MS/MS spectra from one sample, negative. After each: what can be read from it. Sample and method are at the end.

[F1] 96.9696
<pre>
86.983 9.0
78.959 68.8 "CClO2- loss of H2O"
64.352 8.3
60.993 100.0 "CHO3- loss of HCl"
54.539 8.9
51.455 9.2
50.197 8.3
</pre>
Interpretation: Ion CH2ClO3-, likely [M-H]- of CH3ClO3; structure open. This scan alone may not settle the call. Retention time: 1024 s. Collision energy 35.
Possible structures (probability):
  chloromethanetriol, OC(O)(O)Cl as [M-H]- (0.28)
  Carbonic acid, O=C(O)O as [M+Cl]- (0.08)
  not listed (0.64)

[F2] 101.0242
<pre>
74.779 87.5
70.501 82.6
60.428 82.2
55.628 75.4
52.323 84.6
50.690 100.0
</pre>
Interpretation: The ion is C4H5O3-. This scan alone may not settle the call. Much of the strong signal is not assigned to this ion. Retention time: 1025 s. Collision energy 35.

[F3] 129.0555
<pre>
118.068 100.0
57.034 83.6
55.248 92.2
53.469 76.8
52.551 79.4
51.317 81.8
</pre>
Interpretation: The ion is C6H9O3-. This scan alone may not settle the call. Much of the strong signal is not assigned to this ion. Retention time: 1026 s. Collision energy 35.

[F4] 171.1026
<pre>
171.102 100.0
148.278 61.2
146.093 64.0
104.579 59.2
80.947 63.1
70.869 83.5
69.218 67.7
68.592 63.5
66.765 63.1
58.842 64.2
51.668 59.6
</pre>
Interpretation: The ion is C9H15O3-. This scan alone may not settle the call. Much of the strong signal is not assigned to this ion. Retention time: 1026 s. Collision energy 35.

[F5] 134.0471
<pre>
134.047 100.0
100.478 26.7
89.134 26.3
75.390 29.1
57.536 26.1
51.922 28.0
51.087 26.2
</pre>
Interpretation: The ion is C5H4N5-. This scan alone may not settle the call. Much of the strong signal is not assigned to this ion. Retention time: 1027 s. Collision energy 35.

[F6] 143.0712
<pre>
104.874 2.8
98.854 3.0
80.916 4.2
59.014 100.0 "C2H3O2- loss of C5H8O"
</pre>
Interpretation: Ion C7H11O3-, likely [M-H]- of C7H12O3; structure open. The spectrum may be mixed. Retention time: 1028 s. Collision energy 35.

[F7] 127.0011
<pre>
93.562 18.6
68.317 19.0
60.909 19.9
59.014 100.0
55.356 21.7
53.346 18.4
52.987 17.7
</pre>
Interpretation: Tentative composition C3H4NaO4-. This ion alone may not settle the call. Much of the strong signal is not assigned to this ion. Retention time: 1028 s. Collision energy 35.

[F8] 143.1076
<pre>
143.107 24.3 "precursor"
99.006 3.1
69.034 2.7
59.014 100.0 "C2H3O2- loss of C6H12"
</pre>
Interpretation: Ion C8H15O2-, likely [M-H]- of C8H16O2; structure open. Retention time: 1029 s. Collision energy 35.
Possible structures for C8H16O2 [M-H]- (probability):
  Hexyl acetate, CCCCCCOC(C)=O (0.25)
  not listed (0.75)

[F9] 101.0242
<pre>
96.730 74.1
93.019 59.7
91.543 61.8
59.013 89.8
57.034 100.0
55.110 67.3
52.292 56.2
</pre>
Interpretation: Ion C4H5O3-, likely [M-H]- of C4H6O3; structure open. Much of the strong signal is not assigned to this ion. Retention time: 1030 s. Collision energy 35.

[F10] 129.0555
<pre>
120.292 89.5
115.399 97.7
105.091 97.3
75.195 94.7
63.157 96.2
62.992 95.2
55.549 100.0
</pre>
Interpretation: Tentative composition C6H9O3-. This scan alone may not settle the call. Much of the strong signal is not assigned to this ion. Retention time: 1032 s. Collision energy 35.

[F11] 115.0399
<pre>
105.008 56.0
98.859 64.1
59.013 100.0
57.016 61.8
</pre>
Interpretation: The ion is C5H7O3-. Much of the strong signal is not assigned to this ion. Retention time: 1032 s. Collision energy 35.

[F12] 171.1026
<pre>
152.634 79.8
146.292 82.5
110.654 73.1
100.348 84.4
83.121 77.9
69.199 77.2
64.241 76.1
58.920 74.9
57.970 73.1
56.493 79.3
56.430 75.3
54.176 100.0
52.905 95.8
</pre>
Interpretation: Tentative composition C9H15O3-. Much of the strong signal is not assigned to this ion. Retention time: 1032 s. Collision energy 35.

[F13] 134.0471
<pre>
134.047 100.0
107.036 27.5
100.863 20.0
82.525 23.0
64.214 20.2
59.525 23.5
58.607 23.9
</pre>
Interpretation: The ion is C5H4N5-. This scan alone may not settle the call. Retention time: 1032 s. Collision energy 35.

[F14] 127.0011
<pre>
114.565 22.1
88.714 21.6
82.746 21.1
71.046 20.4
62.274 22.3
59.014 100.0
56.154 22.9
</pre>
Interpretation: The ion is C3H4NaO4-. This ion alone may not settle the call. Much of the strong signal is not assigned to this ion. Retention time: 1033 s. Collision energy 35.

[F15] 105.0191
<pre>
59.014 100.0 "C2H3O2- loss of CH2O2"
</pre>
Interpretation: The ion is C3H5O4-. This scan alone may not settle the call. Retention time: 1034 s. Collision energy 35.

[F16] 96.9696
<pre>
93.094 10.7
80.348 8.9
78.959 67.8 "CClO2- loss of H2O"
69.800 10.0
64.154 9.3
60.993 100.0 "CHO3- loss of HCl"
60.250 10.9
50.155 12.8
</pre>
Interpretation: Ion CH2ClO3-, likely [M-H]- of CH3ClO3; structure open. This scan alone may not settle the call. Retention time: 1035 s. Collision energy 35.
Possible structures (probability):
  chloromethanetriol, OC(O)(O)Cl as [M-H]- (0.21)
  Carbonic acid, O=C(O)O as [M+Cl]- (0.07)
  not listed (0.72)

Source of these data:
Source: Vibrio cholerae
Mass spectrometer: Thermo Fusion Orbitrap
Strain: N16961 background
Material: bacterial cells
Method: hilic neg
Study: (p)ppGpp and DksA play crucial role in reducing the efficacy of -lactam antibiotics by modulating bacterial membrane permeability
